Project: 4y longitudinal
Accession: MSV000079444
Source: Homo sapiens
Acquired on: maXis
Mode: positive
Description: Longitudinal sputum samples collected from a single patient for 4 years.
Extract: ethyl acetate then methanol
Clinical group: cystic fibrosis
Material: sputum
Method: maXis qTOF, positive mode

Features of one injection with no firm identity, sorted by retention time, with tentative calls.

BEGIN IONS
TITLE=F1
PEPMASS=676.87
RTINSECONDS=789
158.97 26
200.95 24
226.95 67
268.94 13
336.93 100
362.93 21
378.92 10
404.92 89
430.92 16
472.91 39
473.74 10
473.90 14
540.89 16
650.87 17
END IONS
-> Likely inorganic or metal-containing ion.

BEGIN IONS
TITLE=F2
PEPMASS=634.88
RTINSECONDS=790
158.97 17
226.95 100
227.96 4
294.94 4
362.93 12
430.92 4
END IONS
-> Likely inorganic or metal-containing ion.

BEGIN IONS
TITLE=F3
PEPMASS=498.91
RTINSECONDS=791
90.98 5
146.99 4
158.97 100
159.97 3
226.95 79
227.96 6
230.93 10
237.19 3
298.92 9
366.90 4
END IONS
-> Likely inorganic or metal-containing ion.

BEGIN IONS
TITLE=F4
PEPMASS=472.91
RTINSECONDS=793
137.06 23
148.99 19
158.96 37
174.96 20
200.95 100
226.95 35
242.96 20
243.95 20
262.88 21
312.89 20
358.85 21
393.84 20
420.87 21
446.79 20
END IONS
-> Likely inorganic or metal-containing ion.

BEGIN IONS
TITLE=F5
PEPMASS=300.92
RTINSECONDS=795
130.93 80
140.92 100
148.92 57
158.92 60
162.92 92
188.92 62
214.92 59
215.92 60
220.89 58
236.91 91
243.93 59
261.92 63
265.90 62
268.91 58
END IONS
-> Likely inorganic or metal-containing ion.

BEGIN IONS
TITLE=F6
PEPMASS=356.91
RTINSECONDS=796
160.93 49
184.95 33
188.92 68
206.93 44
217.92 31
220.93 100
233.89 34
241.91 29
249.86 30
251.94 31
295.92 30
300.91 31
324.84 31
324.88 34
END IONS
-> Likely inorganic or metal-containing ion.

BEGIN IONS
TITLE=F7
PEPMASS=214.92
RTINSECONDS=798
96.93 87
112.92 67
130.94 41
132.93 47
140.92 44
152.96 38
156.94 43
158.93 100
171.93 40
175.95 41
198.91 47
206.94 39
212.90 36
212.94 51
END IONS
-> Likely inorganic or metal-containing ion.

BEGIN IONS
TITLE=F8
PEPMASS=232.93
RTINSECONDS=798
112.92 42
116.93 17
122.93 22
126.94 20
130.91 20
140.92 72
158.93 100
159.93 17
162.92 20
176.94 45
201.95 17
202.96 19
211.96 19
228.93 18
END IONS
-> Likely inorganic or metal-containing ion.

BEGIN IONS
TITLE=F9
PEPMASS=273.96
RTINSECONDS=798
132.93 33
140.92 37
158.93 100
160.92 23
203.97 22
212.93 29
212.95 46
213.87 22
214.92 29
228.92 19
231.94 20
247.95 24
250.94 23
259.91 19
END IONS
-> Likely inorganic or metal-containing ion.

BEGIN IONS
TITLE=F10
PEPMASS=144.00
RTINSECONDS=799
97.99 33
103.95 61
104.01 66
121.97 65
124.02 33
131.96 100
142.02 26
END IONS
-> Likely inorganic or metal-containing ion.

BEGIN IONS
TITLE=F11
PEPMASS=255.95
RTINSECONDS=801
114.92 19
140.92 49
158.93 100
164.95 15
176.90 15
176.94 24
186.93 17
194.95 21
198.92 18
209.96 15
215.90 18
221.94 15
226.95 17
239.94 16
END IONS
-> Likely inorganic or metal-containing ion.

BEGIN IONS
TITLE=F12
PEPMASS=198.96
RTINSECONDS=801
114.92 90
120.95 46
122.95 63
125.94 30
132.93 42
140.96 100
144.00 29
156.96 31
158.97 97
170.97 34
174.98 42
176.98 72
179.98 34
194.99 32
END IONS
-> Likely inorganic or metal-containing ion.

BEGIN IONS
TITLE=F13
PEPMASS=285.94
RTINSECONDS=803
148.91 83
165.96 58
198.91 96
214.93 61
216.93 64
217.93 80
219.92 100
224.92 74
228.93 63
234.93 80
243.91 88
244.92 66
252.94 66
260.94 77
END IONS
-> Likely inorganic or metal-containing ion.

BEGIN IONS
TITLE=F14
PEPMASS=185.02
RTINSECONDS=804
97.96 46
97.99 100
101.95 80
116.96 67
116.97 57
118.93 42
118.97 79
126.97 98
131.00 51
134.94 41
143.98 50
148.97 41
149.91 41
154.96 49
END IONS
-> Likely inorganic or metal-containing ion.

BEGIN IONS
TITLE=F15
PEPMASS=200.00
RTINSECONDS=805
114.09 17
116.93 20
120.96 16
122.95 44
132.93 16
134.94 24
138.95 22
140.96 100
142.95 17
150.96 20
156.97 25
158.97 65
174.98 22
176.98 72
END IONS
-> Likely inorganic or metal-containing ion.

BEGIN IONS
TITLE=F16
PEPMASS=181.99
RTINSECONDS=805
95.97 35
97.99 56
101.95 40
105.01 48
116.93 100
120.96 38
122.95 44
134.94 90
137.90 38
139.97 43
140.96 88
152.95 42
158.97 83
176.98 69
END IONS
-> Likely inorganic or metal-containing ion.

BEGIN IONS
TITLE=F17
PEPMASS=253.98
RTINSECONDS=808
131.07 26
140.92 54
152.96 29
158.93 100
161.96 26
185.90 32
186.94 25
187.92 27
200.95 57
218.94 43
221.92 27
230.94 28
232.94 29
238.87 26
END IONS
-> Likely inorganic or metal-containing ion.

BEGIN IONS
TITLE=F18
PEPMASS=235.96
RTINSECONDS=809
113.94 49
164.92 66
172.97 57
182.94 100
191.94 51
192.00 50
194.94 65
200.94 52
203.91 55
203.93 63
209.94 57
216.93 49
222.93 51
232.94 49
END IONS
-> Likely inorganic or metal-containing ion.

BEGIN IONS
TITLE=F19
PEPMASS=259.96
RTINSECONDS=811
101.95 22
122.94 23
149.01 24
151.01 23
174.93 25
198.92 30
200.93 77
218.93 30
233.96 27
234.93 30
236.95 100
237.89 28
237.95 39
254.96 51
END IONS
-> Likely inorganic or metal-containing ion.

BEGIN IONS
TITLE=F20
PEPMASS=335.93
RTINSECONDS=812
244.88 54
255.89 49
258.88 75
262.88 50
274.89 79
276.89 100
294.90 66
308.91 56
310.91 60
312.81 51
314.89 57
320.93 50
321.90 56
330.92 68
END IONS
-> Likely inorganic or metal-containing ion.

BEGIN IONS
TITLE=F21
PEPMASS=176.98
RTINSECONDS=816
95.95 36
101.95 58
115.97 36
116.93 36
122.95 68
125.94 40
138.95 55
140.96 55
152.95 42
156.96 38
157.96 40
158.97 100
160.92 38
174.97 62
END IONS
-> Likely inorganic or metal-containing ion.

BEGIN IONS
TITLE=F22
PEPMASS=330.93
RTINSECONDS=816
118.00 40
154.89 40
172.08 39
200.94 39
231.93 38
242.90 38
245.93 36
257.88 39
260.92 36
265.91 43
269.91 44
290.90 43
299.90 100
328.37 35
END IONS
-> Likely inorganic or metal-containing ion.

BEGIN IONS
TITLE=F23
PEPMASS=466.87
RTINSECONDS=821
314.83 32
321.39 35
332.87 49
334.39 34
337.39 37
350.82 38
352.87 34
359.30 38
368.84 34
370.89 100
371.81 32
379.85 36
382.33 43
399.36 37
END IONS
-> Likely inorganic or metal-containing ion.

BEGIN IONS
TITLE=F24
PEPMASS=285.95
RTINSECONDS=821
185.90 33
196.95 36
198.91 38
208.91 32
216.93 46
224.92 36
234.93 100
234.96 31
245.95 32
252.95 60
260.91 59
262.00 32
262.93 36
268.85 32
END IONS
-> Likely inorganic or metal-containing ion.

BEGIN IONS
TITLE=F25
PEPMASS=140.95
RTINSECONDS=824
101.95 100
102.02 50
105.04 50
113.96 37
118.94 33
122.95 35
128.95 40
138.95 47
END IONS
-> Likely inorganic or metal-containing ion.

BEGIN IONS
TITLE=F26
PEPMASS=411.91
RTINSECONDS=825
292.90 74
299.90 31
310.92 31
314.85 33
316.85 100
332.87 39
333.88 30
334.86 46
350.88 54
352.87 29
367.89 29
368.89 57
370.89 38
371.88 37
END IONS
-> Likely inorganic or metal-containing ion.

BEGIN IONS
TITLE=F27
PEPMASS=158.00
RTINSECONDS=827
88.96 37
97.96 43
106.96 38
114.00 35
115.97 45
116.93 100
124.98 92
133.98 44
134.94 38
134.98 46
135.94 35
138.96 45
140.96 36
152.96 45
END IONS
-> Likely inorganic or metal-containing ion.

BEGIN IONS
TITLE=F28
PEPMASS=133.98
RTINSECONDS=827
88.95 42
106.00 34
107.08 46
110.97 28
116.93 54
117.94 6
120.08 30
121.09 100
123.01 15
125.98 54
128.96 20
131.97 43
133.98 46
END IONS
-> Likely inorganic or metal-containing ion. This scan alone may not settle the call.

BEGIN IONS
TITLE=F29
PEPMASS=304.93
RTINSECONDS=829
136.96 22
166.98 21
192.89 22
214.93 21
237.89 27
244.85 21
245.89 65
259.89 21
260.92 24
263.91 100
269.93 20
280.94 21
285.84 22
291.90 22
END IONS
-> Likely inorganic or metal-containing ion.
